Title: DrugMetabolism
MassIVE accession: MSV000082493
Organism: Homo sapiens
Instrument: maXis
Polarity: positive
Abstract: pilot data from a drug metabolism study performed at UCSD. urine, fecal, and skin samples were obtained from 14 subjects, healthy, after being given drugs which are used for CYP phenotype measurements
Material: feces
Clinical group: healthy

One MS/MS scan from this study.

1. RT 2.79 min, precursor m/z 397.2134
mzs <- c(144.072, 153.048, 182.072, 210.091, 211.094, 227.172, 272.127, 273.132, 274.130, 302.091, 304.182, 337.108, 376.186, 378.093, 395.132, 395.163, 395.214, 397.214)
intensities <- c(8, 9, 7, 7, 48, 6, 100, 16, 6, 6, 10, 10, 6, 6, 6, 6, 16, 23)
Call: Ranked ion formulas (unconfirmed): C23H29N2O4+ (score 0.10, explains 59%). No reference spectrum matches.
